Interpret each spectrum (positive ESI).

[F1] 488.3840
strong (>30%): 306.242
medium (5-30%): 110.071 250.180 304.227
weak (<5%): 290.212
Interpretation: Tentative formulas, best first: C29H50N3O3+ (100% of fragment height). The first would be C29H49N3O3 as [M+H]+. If C29H50N3O3+: fragments: 306.242 C19H32NO2+, 304.227 C19H30NO2+, 250.180 C15H24NO2+, 110.071 C5H8N3+. Retention 725 s.

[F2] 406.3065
strong (>30%): 110.071 [C5H8N3+] 156.076 [C6H10N3O2+] 406.306 [precursor]
medium (5-30%): 95.061 [C5H7N2+]
weak (<5%): 84.080 [C5H10N+] 168.102 [C9H14NO2+] 285.145
Interpretation: Likely formula C23H39N3O3 ([M+H]+, ion C23H40N3O3+). Retention 726 s.

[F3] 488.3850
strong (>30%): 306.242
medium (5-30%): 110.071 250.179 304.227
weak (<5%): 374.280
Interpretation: Tentative formulas, best first: C29H50N3O3+ (100% of fragment height). The first would be C29H49N3O3 as [M+H]+. If C29H50N3O3+: fragment formulas: 374.280 C22H36N3O2+, 306.242 C19H32NO2+, 304.227 C19H30NO2+, 250.179 C15H24NO2+, 110.071 C5H8N3+. Retention 726 s.

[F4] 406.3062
strong (>30%): 110.071 [C5H8N3+] 156.077 [C6H10N3O2+] 406.306 [precursor]
medium (5-30%): 111.074
weak (<5%): 83.061 84.081 95.061 [C5H7N2+] 100.039 285.145 360.302
Interpretation: Likely formula C23H39N3O3 ([M+H]+, ion C23H40N3O3+). Retention 727 s.

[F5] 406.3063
strong (>30%): 110.071 [C5H8N3+] 156.076 [C6H10N3O2+] 406.306 [precursor]
medium (5-30%): 95.060 [C5H7N2+] 111.074
weak (<5%): 83.061 [C4H7N2+] 84.081 93.045 100.039 360.302
Interpretation: Likely formula C23H39N3O3 ([M+H]+, ion C23H40N3O3+). Retention 728 s.

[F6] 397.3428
strong (>30%): 84.081 [C5H10N+] 130.086 [C6H12NO2+] 397.342 [precursor]
medium (5-30%): 70.065 [C4H8N+] 86.097 [C5H12N+] 95.085 [C7H11+] 100.039 [C4H6NO2+] 102.091 [C5H12NO+] 112.086 116.071 [C5H10NO2+] 158.092 168.102 [C9H14NO2+] 175.119 185.128 [C9H17N2O2+] 285.145
weak (<5%): 72.081 81.070 [C6H9+] 109.101 203.139 296.295 329.316 [C19H41N2O2+] 381.274
Interpretation: Tentatively the lipid FA 17:1 amide of lysine (C23H44N2O3, [M+H]+). Retention 730 s.

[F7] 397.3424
strong (>30%): 84.081 [C5H10N+] 130.086 [C6H12NO2+] 397.341 [precursor]
medium (5-30%): 86.096 [C5H12N+] 100.039 [C4H6NO2+] 102.091 [C5H12NO+] 129.102 [C6H13N2O+] 147.113 [C6H15N2O2+] 168.102 [C9H14NO2+] 285.144
weak (<5%): 69.070 81.070 95.086 [C7H11+] 109.101 112.087 121.101 135.117 158.092 185.129 203.138 296.294 329.315 395.329
Interpretation: Tentatively the lipid FA 17:1 amide of lysine (C23H44N2O3, [M+H]+). Retention 732 s.

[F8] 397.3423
strong (>30%): 84.081 [C5H10N+] 130.086 [C6H12NO2+] 397.342 [precursor]
medium (5-30%): 85.085 100.039 [C4H6NO2+] 147.113 [C6H15N2O2+] 168.102 [C9H14NO2+]
weak (<5%): 69.070 81.070 95.086 [C7H11+] 102.091 [C5H12NO+] 109.101 116.071 121.101 135.117 185.128 285.144 329.315 395.323
Interpretation: Likely the lipid FA 17:1 amide of lysine (C23H44N2O3, [M+H]+). Retention 734 s.

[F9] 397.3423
strong (>30%): 84.081 [C5H10N+] 130.086 [C6H12NO2+] 397.342 [precursor]
medium (5-30%): 85.084 147.113 [C6H15N2O2+]
weak (<5%): 69.070 81.070 95.086 [C7H11+] 100.039 102.091 109.101 112.076 121.101 168.102 285.143 379.332
Interpretation: Likely the lipid FA 17:1 amide of lysine (C23H44N2O3, [M+H]+). Retention 737 s.

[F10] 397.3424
strong (>30%): 84.081 [C5H10N+] 130.086 [C6H12NO2+] 397.342 [precursor]
medium (5-30%): 147.112 [C6H15N2O2+]
weak (<5%): 69.070 81.070 85.084 95.086 100.076 102.091 110.071 121.101 168.102 379.333
Interpretation: Likely the lipid FA 17:1 amide of lysine (C23H44N2O3, [M+H]+). Retention 738 s.

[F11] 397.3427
strong (>30%): 84.081 [C5H10N+] 130.086 [C6H12NO2+] 397.342 [precursor]
medium (5-30%): 110.071 147.112 [C6H15N2O2+]
weak (<5%): 69.070 74.059 81.070 95.086 100.076 112.075 156.076 168.101 334.310
Interpretation: Likely the lipid FA 17:1 amide of lysine (C23H44N2O3, [M+H]+). Retention 739 s.

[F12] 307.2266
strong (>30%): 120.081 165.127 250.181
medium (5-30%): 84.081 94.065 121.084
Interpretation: Low-mass fragments fit 165.127 C11H17O+, 94.065 C6H8N+, 84.081 C5H10N+. Retention 742 s.

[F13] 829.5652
strong (>30%): 201.123 [C9H17N2O3+] 283.129 [C13H19N2O5+] 301.139 829.565 [precursor]
medium (5-30%): 84.081 [C5H10N+] 102.091 [C5H12NO+] 165.102 [C9H13N2O+] 202.126 329.315 [C19H41N2O2+] 401.241 501.255 [C22H37N4O9+] 529.432 [C28H57N4O5+]
weak (<5%): 827.549
Interpretation: Likely formula C41H76N6O11 ([M+H]+, ion C41H77N6O11+). Retention 743 s.
Chance of each structure for C41H76N6O11 [M+H]+: CCCCCCCCCCCCCC(=O)NCCCCCN(O)C(=O)CCC(=O)NCCCCCN(O)C(=O)CCC(=O)NCCCCCN(O)C(=O)CCC(=O)O (in silico) 0.14; CC(C)CCCCCCCCCCC(=O)N(O)CCCCCNC(=O)CCC(=O)N(O)CCCCCNC(=O)CCC(=O)N(O)CCCCCNC(=O)CCC(=O)O (in silico) 0.03; something else 0.83

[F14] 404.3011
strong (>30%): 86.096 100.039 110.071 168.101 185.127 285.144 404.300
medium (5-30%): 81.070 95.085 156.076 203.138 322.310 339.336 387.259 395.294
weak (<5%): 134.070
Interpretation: Low-mass fragments fit 156.076 C6H10N3O2+, 110.071 C5H8N3+, 100.039 C4H6NO2+, 95.085 C7H11+, 86.096 C5H12N+, 81.070 C6H9+. Often a marker: 110.071 (histidine immonium), 86.096 (leucine or isoleucine immonium); isomers are possible. Tentative formulas, best first: C21H42NO6+ (44% of fragment height); C22H38N5O2+ (75% of fragment height). Retention 744 s.

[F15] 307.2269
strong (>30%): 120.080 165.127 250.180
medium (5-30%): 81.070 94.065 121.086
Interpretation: Low-mass fragments fit 94.065 C6H8N+, 81.070 C6H9+. Retention 744 s.

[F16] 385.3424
strong (>30%): 84.081 [C5H10N+] 130.086 [C6H12NO2+] 385.342 [precursor]
medium (5-30%): 147.113 [C6H15N2O2+]
weak (<5%): 95.086
Interpretation: Likely formula C22H44N2O3 ([M+H]+, ion C22H45N2O3+). Likely class: Carboxylic acids and derivatives. Retention 745 s.
Chance of each structure for C22H44N2O3 [M+H]+: Lys-C16:0, CCCCCCCCCCCCCCCC(=O)NC(CCCCN)C(=O)O 0.23; CCC(C)CC(C)CCCCCCCCC(=O)NC(CCCCN)C(=O)O (in silico) 0.04; something else 0.73

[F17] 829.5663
strong (>30%): 201.123 [C9H17N2O3+] 283.129 [C13H19N2O5+] 301.139 [C13H21N2O6+] 829.566 [precursor]
medium (5-30%): 84.081 [C5H10N+] 102.091 [C5H12NO+] 165.101 [C9H13N2O+] 202.126 329.316 [C19H41N2O2+] 401.238 411.321 [C23H43N2O4+] 501.255 [C22H37N4O9+] 529.431 [C28H57N4O5+]
Interpretation: Likely formula C41H76N6O11 ([M+H]+, ion C41H77N6O11+). Retention 745 s.
Chance of each structure for C41H76N6O11 [M+H]+: CCCCCCCCCCCCCC(=O)NCCCCCN(O)C(=O)CCC(=O)NCCCCCN(O)C(=O)CCC(=O)NCCCCCN(O)C(=O)CCC(=O)O (in silico) 0.14; CC(C)CCCCCCCCCCC(=O)N(O)CCCCCNC(=O)CCC(=O)N(O)CCCCCNC(=O)CCC(=O)N(O)CCCCCNC(=O)CCC(=O)O (in silico) 0.03; something else 0.83

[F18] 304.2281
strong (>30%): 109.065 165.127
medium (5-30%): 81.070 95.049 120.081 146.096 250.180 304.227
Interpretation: Tentative formulas, best first: C19H30NO2+ (100% of fragment height). The first would be C19H29NO2 as [M+H]+. If C19H30NO2+: fragments: 250.180 C15H24NO2+, 165.127 C11H17O+, 146.096 C10H12N+, 120.081 C8H10N+, 109.065 C7H9O+, 95.049 C6H7O+, 81.070 C6H9+. Retention 749 s.

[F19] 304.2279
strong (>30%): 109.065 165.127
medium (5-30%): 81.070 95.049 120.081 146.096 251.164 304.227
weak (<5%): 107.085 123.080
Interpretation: Tentative formulas, best first: C19H30NO2+ (81% of fragment height). The first would be C19H29NO2 as [M+H]+. If C19H30NO2+: fragment formulas: 165.127 C11H17O+, 146.096 C10H12N+, 120.081 C8H10N+, 109.065 C7H9O+, 95.049 C6H7O+, 81.070 C6H9+. Retention 751 s.

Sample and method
Organism or sample type: Pseudoalteromonas
MS platform: impact II
Strain: Cnat-2-18
Extract: Wet
Medium: agar
Data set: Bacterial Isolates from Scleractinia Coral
